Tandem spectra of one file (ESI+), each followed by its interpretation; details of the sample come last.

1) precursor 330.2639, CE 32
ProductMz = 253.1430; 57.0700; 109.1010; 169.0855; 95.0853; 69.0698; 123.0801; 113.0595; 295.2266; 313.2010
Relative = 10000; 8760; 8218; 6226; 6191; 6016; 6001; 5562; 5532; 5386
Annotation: Ion C18H36NO4+, likely [M+NH4]+ of C18H32O4; structure open. The spectrum may be mixed. tR 3.7 min.
Peaks:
295.2266 C18H31O3+ (loss of H2O + NH3)
169.0855 C9H13O3+ (loss of C9H23NO)
113.0595 C6H9O2+
109.1010 C8H13+
95.0853 C7H11+
69.0698 C5H9+
57.0700 C4H9+

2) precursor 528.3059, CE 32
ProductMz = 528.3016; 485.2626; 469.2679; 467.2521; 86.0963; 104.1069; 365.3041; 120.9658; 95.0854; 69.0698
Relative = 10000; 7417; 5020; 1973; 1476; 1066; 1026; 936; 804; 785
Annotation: Tentatively the lipid LPE 20:2 (C25H48NO7P, [M+Na]+). The spectrum may be mixed. tR 5.8 min.
Peaks:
528.3016 C25H48NNaO7P+ precursor
485.2626 C23H43NaO7P+ (loss of C2H5N)
467.2521 C23H41NaO6P+ (loss of C2H7NO)
104.1069 C5H14NO+
95.0854 C7H11+
86.0963 C5H12N+
69.0698 C5H9+

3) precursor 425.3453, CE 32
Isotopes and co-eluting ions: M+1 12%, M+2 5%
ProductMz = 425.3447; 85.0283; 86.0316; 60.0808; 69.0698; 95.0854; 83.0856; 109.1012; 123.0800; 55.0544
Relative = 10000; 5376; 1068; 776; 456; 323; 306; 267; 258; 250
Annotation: Composition C25H46NO4+; not identified further. What was isolated is the M+1 isotope of that ion. tR 4.5 min.

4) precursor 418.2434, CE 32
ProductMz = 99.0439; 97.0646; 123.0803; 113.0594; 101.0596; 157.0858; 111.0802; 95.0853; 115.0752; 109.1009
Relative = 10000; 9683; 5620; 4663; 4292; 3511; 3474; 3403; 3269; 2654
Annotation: Tentative composition C20H36NO8+. The spectrum may be mixed. tR 3.6 min.
Peaks:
157.0858 C8H13O3+
115.0752 C6H11O2+
113.0594 C6H9O2+
111.0802 C7H11O+
109.1009 C8H13+
101.0596 C5H9O2+
99.0439 C5H7O2+
97.0646 C6H9O+
95.0853 C7H11+

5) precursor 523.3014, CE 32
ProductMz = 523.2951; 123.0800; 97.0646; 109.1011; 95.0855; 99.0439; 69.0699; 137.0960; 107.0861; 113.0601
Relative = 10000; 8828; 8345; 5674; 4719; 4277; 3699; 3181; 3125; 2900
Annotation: By mass alone: 113.0601 C6H9O2+, 109.1011 C8H13+, 107.0861 C8H11+, 95.0855 C7H11+, 69.0699 C5H9+. Formula candidates: C25H48O9P+ (96% of fragment height); C27H43N2O8+ (96% of fragment height). tR 4.1 min.

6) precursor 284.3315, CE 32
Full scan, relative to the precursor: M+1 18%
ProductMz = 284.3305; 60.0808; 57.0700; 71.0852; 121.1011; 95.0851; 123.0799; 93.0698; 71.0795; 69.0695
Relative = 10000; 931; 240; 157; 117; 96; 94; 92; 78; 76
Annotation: Likely cetrimonium, CCCCCCCCCCCCCCCC[N+](C)(C)C or a close isomer (C19H42N, [M]+). tR 4.9 min.
Candidates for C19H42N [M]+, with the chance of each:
cetrimonium, CCCCCCCCCCCCCCCC[N+](C)(C)C 0.76
trimethyl(4,8,12-trimethyltridecyl)azanium, CC(C)CCCC(C)CCCC(C)CCC[N+](C)(C)C 0.06
something else 0.18
Peaks:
284.3305 C19H42N+ precursor
71.0852 C5H11+
69.0695 C5H9+
60.0808 C3H10N+
57.0700 C4H9+

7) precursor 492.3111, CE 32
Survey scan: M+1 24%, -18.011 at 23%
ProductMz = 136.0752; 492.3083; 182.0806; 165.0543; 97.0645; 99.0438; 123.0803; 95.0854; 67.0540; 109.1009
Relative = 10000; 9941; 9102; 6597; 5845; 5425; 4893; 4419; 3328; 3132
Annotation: Tentative composition C31H42NO4+. tR 5.0 min.
Peaks:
492.3083 C31H42NO4+ precursor
182.0806 C9H12NO3+
165.0543 C9H9O3+
136.0752 C8H10NO+
109.1009 C8H13+
99.0438 C5H7O2+
97.0645 C6H9O+
95.0854 C7H11+
67.0540 C5H7+

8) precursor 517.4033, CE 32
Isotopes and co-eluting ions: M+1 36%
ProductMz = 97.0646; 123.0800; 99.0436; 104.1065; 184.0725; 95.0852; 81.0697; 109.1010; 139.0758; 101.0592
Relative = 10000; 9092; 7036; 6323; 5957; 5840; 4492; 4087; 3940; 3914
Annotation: By mass alone: 109.1010 C8H13+, 104.1065 C5H14NO+, 95.0852 C7H11+, 81.0697 C6H9+. Formula candidates: C28H57N2O4S+ (96% of fragment height); C31H53N2O4+ (96% of fragment height). tR 4.2 min.

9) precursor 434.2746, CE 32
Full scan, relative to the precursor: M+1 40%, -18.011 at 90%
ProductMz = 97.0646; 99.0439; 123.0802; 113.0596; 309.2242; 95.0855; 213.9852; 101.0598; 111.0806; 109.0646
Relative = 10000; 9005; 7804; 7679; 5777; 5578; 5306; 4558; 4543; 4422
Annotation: Ion C21H40NO8+, likely [M+NH4]+ of C21H36O8; structure open. tR 4.0 min.
Peaks:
113.0596 C6H9O2+
111.0806 C7H11O+
109.0646 C7H9O+
101.0598 C5H9O2+
99.0439 C5H7O2+
97.0646 C6H9O+
95.0855 C7H11+

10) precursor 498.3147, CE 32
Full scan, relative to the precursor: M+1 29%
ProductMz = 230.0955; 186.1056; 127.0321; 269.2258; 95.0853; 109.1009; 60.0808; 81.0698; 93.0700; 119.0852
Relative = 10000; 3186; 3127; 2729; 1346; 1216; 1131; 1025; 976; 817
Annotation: By mass alone: 119.0852 C9H11+, 109.1009 C8H13+, 95.0853 C7H11+, 93.0700 C7H9+, 81.0698 C6H9+, 60.0808 C3H10N+. Formula candidates: C29H44N3O2S+ (97% of fragment height). tR 4.5 min.

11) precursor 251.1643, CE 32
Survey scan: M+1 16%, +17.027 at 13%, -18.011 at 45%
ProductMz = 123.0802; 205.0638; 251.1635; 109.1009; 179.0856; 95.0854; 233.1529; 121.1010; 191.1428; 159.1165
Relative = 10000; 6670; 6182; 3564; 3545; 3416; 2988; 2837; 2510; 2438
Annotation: Ion C15H23O3+, likely [M+H]+ of C15H22O3; structure open. tR 3.2 min.
Peaks:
251.1635 C15H23O3+ precursor
233.1529 C15H21O2+ (loss of H2O)
191.1428 C13H19O+ (loss of C2H4O2)
159.1165 C12H15+ (loss of C3H8O3)
109.1009 C8H13+ (loss of C7H10O3)
95.0854 C7H11+ (loss of C8H12O3)

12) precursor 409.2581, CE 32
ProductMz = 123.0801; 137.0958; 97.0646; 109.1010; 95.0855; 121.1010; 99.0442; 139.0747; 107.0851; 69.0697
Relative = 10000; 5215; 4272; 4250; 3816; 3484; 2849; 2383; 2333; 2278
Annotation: Tentative composition C23H37O6+. The call may need more than this one scan. The spectrum may be mixed. tR 3.7 min.
Peaks:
139.0747 C8H11O2+
137.0958 C9H13O+
109.1010 C8H13+
107.0851 C8H11+
99.0442 C5H7O2+
97.0646 C6H9O+
95.0855 C7H11+
69.0697 C5H9+

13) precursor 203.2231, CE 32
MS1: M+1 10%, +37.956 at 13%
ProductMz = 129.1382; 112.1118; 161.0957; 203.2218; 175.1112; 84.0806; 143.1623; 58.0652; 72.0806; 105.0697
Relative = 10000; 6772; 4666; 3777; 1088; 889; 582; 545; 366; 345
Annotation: Tentative composition C10H27N4+. The call may need more than this one scan. tR 3.4 min.

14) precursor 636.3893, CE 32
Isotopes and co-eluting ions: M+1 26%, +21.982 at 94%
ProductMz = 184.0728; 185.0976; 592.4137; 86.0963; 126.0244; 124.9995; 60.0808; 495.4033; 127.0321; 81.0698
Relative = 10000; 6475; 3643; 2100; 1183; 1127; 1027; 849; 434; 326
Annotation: Ion C31H59NO10P+, likely [M+H]+ of C31H58NO10P; structure open. Likely class: Glycerophospholipids. tR 5.7 min.
Peaks:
495.4033 C30H55O5+ (loss of CH4NO5P)
184.0728 C5H15NO4P+
124.9995 C2H6O4P+
86.0963 C5H12N+
60.0808 C3H10N+

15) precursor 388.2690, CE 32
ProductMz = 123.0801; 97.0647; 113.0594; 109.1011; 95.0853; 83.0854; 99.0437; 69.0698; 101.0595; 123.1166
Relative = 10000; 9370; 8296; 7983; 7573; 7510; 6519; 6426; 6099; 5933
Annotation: Ion C20H38NO6+, likely [M+NH4]+ of C20H34O6; structure open. The spectrum may be mixed. tR 3.0 min.
Peaks:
113.0594 C6H9O2+
109.1011 C8H13+
101.0595 C5H9O2+
99.0437 C5H7O2+
97.0647 C6H9O+
95.0853 C7H11+
83.0854 C6H11+
69.0698 C5H9+

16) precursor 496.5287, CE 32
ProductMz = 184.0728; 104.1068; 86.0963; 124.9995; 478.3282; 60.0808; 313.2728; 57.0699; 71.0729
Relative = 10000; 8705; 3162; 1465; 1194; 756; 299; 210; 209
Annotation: By mass alone: 104.1068 C5H14NO+, 86.0963 C5H12N+, 60.0808 C3H10N+. The spectrum may be mixed. tR 5.2 min.

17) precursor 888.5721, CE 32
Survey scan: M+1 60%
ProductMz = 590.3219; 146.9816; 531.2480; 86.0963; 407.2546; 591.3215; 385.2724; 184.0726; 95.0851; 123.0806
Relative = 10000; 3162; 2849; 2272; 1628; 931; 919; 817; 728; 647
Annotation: By mass alone: 95.0851 C7H11+, 86.0963 C5H12N+. tR 4.0 min.

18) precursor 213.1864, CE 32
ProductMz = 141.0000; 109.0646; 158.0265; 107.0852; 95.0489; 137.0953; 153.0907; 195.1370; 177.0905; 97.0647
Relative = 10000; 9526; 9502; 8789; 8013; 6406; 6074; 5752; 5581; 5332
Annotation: Ion C13H25O2+, likely [M+H]+ of C13H24O2; structure open. The spectrum may be mixed. tR 5.3 min.
Peaks:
109.0646 C7H9O+ (loss of C6H16O)
107.0852 C8H11+ (loss of C5H14O2)
97.0647 C6H9O+ (loss of C7H16O)
95.0489 C6H7O+ (loss of C7H18O)

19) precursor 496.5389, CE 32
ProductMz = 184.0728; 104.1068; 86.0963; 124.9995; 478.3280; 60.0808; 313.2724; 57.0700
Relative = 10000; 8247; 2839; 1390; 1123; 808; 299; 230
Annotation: By mass alone: 104.1068 C5H14NO+, 86.0963 C5H12N+, 60.0808 C3H10N+. The spectrum may be mixed. tR 5.3 min.

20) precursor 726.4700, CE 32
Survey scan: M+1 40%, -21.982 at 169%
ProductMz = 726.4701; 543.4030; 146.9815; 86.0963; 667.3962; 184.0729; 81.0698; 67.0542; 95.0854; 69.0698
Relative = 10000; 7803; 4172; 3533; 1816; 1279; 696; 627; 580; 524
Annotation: Mass differences fit C3H9N to 667.3962. By mass alone: 95.0854 C7H11+, 86.0963 C5H12N+, 81.0698 C6H9+, 69.0698 C5H9+, 67.0542 C5H7+. Formula candidates: C37H70NNaO9P+ (100% of fragment height). tR 5.7 min.

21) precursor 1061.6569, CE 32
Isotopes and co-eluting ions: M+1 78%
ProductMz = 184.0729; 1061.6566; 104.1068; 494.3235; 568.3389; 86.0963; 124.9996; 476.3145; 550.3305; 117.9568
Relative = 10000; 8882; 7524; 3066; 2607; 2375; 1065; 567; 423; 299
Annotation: Tentative composition C52H100N2NaO14P2+. Another ion of the same compound would help confirm this. tR 4.2 min.
Peaks:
1061.6566 C52H100N2NaO14P2+ precursor
104.1068 C5H14NO+
86.0963 C5H12N+

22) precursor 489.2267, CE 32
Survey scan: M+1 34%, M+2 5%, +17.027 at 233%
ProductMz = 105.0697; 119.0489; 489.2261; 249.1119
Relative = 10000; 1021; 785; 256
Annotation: Tentative composition C30H33O6+. Another ion of the same compound would help confirm this. tR 4.6 min.
Peaks:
489.2261 C30H33O6+ precursor
119.0489 C8H7O+
105.0697 C8H9+

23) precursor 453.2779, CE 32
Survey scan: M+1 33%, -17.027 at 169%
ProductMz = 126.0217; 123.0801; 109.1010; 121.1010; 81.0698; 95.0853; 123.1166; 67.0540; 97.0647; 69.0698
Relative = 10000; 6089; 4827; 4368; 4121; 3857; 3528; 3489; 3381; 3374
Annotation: Tentative composition C20H41N2O9+. Another ion of the same compound would help confirm this. tR 3.8 min.
Peaks:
109.1010 C8H13+
97.0647 C6H9O+
95.0853 C7H11+
81.0698 C6H9+
69.0698 C5H9+
67.0540 C5H7+

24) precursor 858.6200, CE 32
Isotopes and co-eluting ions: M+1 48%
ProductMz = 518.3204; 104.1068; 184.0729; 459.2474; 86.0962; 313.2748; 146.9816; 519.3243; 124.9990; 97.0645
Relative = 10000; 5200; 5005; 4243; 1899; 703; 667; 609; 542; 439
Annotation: By mass alone: 104.1068 C5H14NO+, 86.0962 C5H12N+. tR 5.3 min.

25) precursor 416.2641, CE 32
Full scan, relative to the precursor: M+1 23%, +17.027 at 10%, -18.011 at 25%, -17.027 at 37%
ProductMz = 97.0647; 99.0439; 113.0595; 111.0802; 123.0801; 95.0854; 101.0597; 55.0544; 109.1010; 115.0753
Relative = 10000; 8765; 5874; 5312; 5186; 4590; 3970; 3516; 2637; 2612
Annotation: Ion C21H38NO7+, likely [M+NH4]+ of C21H34O7; structure open. tR 2.7 min.
Peaks:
115.0753 C6H11O2+
113.0595 C6H9O2+
111.0802 C7H11O+
109.1010 C8H13+
101.0597 C5H9O2+
99.0439 C5H7O2+
97.0647 C6H9O+
95.0854 C7H11+
55.0544 C4H7+

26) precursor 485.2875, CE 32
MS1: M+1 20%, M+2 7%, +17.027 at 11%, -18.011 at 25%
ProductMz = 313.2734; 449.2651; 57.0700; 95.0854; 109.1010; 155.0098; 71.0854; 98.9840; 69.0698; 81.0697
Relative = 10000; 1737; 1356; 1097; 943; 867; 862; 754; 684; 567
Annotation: Tentatively the lipid LPG 16:0 (C22H45O9P, [M+H]+). tR 4.9 min.
Peaks:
449.2651 C22H42O7P+ (loss of 2 H2O)
313.2734 C19H37O3+ (loss of C3H9O6P)
155.0098 C3H8O5P+
109.1010 C8H13+
98.9840 H4O4P+
95.0854 C7H11+
81.0697 C6H9+
71.0854 C5H11+
69.0698 C5H9+
57.0700 C4H9+

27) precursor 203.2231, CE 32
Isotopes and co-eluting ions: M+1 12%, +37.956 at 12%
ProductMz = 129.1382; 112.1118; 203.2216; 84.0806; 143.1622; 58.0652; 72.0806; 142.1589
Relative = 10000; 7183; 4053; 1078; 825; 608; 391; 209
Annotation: Ion C10H27N4+, likely [M+H]+ of C10H26N4; structure open. tR 4.6 min.
Candidates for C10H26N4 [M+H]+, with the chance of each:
Spermine, NCCCNCCCCNCCCN 0.30
something else 0.70
Peaks:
203.2216 C10H27N4+ precursor
129.1382 C7H17N2+ (loss of C3H10N2)
84.0806 C5H10N+ (loss of C5H17N3)
58.0652 C3H8N+ (loss of C7H19N3)

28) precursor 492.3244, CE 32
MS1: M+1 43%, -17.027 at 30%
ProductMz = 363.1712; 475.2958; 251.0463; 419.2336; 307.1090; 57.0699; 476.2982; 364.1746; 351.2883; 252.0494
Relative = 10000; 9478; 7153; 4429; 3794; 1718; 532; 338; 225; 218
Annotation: [M+NH4]+ of C28H43O4P, probably bis(2,4-ditert-butylphenyl) hydrogen phosphate, CC(C)(C)c1ccc(OP(=O)(O)Oc2ccc(C(C)(C)C)cc2C(C)(C)C)c(C(C)(C)C)c1. Likely class: Organic phosphoric acids and derivatives. tR 5.2 min.
Candidates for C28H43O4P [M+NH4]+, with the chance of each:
bis(2,4-ditert-butylphenyl) hydrogen phosphate, CC(C)(C)c1ccc(OP(=O)(O)Oc2ccc(C(C)(C)C)cc2C(C)(C)C)c(C(C)(C)C)c1 0.72
something else 0.28
Peaks:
475.2958 C28H44O4P+ (loss of NH3)
419.2336 C24H36O4P+ (loss of C4H11N)
363.1712 C20H28O4P+ (loss of C8H19N)
307.1090 C16H20O4P+ (loss of C12H27N)
251.0463 C12H12O4P+
57.0699 C4H9+

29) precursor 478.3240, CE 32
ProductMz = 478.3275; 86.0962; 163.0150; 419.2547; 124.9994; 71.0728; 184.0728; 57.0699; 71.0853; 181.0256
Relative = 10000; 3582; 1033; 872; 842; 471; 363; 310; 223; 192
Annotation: By mass alone: 86.0962 C5H12N+, 71.0853 C5H11+, 57.0699 C4H9+. tR 5.3 min.

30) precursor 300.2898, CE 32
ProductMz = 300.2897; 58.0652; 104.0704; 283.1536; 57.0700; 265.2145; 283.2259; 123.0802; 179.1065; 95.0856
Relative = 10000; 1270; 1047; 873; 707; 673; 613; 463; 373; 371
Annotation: Ion C18H38NO2+, likely [M+H]+ of C18H37NO2; structure open. The spectrum may be mixed. tR 3.8 min.
Peaks:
300.2897 C18H38NO2+ precursor
104.0704 C4H10NO2+ (loss of C14H28)
95.0856 C7H11+
58.0652 C3H8N+
57.0700 C4H9+

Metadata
Sample origin: Mus musculus
MS platform: Thermo Q Exactive HF hybrid Orbitrap
Material: liver
Medium: standard chow diet
Data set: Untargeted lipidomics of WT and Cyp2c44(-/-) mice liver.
